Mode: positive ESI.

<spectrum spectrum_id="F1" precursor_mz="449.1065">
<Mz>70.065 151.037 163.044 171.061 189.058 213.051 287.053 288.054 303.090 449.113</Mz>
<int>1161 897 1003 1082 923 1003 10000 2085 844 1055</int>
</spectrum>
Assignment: Neutral losses: C6H10O5 to 287.053. Fragments with one fitting formula: 70.065 C4H8N+. Elutes at 286 s.

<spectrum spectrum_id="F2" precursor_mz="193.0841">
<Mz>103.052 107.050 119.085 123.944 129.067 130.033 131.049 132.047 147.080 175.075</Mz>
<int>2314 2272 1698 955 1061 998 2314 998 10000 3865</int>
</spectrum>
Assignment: C11H13O3+; most likely C11H12O3 as [M+H]+. No structure assigned. This scan alone may not settle the call. Elutes at 251 s.
Annotated peaks: 175.075 C11H11O2+ loss of H2O | 147.080 C10H11O+ loss of CH2O2 | 131.049 C9H7O+ loss of C2H6O2 | 119.085 C9H11+ loss of C2H2O3

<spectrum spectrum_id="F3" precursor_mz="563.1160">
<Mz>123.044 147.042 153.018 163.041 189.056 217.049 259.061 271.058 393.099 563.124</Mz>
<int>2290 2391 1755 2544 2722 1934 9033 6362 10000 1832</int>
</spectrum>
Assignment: Fragments with one fitting formula: 123.044 C7H7O2+. Elutes at 363 s.

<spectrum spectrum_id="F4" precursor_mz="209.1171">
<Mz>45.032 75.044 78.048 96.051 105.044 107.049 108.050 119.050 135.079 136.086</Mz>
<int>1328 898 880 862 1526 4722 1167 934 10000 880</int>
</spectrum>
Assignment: Ion formula probably C12H17O3+. The call may need more than this one scan. Elutes at 758 s.
Annotated peaks: 135.079 C9H11O+ loss of C3H6O2 | 107.049 C7H7O+ | 75.044 C3H7O2+ | 45.032 C2H5O+

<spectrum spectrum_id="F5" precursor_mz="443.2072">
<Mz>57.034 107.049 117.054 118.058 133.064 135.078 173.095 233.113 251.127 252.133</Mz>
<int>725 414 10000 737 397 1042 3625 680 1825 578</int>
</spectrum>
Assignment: Ion formula probably C25H31O7+. Elutes at 891 s.
Annotated peaks: 251.127 C14H19O4+ | 173.095 C12H13O+ | 117.054 C5H9O3+ | 107.049 C7H7O+ | 57.034 C3H5O+
Candidates, with the chance of each: CC(=O)OCC(COc1ccc(C(C)(C)c2ccc(OCC3CO3)cc2)cc1)OC(C)=O as [M+H]+: 0.20 | CC(=O)OCC(O)COc1ccc(C(C)(C)c2ccc(OCC(O)COC(C)=O)cc2)cc1 as [M+H-H2O]+: 0.11 | CC(=O)OCC(O)COc1ccc(C(C)(C)c2ccc(OCC(CO)OC(C)=O)cc2)cc1 as [M+H-H2O]+: 0.08 | none of these: 0.61

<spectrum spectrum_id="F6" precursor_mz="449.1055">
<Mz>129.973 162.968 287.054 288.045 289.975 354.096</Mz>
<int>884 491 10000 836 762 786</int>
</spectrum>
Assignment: Ion formula probably C21H21O11+. Elutes at 246 s.
Annotated peaks: 287.054 C15H11O6+

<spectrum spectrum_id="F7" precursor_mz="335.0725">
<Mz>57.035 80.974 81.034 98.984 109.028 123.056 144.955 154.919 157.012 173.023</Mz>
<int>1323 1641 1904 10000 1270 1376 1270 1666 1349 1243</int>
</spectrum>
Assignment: Ion formula probably C9H20O11P+. Elutes at 94 s.
Annotated peaks: 157.012 C6H5O5+ | 109.028 C6H5O2+ | 98.984 H4O4P+ | 80.974 H2O3P+
Candidates for C9H19O11P [M+H]+, with the chance of each: O=P(O)(O)OCC(CO)OC1OC(CO)C(O)C(O)C1O: 0.14 | Glycerylphosphoinositol, O=P(O)(OCC(O)CO)OC1C(O)C(O)C(O)C(O)C1O: 0.12 | O=P(O)(O)OCC(O)COC1C(CO)OC(O)C(O)C1O: 0.08 | O=P(O)(O)OC1C(CO)OC(OCC(O)CO)C(O)C1O: 0.05 | none of these: 0.61

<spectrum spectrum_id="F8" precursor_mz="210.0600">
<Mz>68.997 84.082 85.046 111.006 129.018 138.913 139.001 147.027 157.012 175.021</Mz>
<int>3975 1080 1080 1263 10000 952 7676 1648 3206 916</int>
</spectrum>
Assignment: Ion formula C6H12NO7+; adduct and structure open. This scan alone may not settle the call. Elutes at 87 s.
Annotated peaks: 157.012 C6H5O5+ loss of 2 H2O + NH3 | 129.018 C5H5O4+ loss of CH7NO3 | 68.997 C3HO2+

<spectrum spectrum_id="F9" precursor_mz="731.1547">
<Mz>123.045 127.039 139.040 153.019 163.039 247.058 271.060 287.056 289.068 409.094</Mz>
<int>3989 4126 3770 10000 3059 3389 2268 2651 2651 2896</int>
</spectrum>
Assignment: Ion formula probably C35H32NaO16+. Elutes at 483 s.
Annotated peaks: 289.068 C13H14NaO6+ | 271.060 C15H11O5+ | 247.058 C11H12NaO5+ | 163.039 C9H7O3+ | 127.039 C6H7O3+ | 123.045 C7H7O2+

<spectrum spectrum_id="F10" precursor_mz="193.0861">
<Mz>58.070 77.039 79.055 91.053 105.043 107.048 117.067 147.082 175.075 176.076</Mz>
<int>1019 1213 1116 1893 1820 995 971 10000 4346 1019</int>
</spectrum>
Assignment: Neutral losses: H2O to 175.075. Fragments with one fitting formula: 79.055 C6H7+, 77.039 C6H5+. Elutes at 337 s.

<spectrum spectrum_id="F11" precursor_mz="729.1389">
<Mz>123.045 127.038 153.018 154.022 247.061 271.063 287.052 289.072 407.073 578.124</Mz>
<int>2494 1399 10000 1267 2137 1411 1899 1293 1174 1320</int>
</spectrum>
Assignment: C37H29O16+; most likely C37H28O16 as [M+H]+. No structure assigned. Elutes at 409 s.
Annotated peaks: 153.018 C7H5O4+ | 127.038 C6H7O3+ | 123.045 C7H7O2+

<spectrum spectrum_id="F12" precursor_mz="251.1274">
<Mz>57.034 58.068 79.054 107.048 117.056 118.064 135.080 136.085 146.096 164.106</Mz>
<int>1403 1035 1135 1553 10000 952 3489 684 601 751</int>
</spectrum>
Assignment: Fragments with one fitting formula: 146.096 C10H12N+, 135.080 C9H11O+, 79.054 C6H7+, 57.034 C3H5O+. Elutes at 757 s.

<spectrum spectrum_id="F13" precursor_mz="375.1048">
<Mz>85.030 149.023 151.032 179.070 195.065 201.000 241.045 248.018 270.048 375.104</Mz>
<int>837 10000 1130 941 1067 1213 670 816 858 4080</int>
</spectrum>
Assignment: Ion formula probably C17H20NaO8+. Another ion of the same compound would help confirm this. Elutes at 439 s.
Annotated peaks: 375.104 C17H20NaO8+ precursor | 201.000 C5H6NaO7+ | 195.065 C10H11O4+ | 179.070 C10H11O3+ | 149.023 C8H5O3+

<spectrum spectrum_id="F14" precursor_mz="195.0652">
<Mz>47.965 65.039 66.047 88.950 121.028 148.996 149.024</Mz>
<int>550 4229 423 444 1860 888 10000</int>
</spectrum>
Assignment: Neutral losses: C2H6O to 149.024. Fragments with one fitting formula: 65.039 C5H5+. Elutes at 433 s.

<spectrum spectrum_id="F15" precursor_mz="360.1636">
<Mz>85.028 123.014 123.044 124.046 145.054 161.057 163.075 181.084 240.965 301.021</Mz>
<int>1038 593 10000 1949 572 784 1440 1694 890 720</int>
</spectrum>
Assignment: Fragments with one fitting formula: 123.044 C7H7O2+, 85.028 C4H5O2+. Elutes at 320 s.

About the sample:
Sample origin: Nepenthes x ventrata
MS platform: Bruker Daltonics maXis series
Run details: time: 72 h; material: pitcher tissue; method: concentrated injection, positive mode; extract: polar (methanol buffer); treatment: fed Drosophila melanogaster
Data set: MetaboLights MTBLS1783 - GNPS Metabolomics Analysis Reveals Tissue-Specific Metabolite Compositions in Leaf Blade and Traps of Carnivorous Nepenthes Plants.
Tags: GNPS Metabolomics MetaboLights
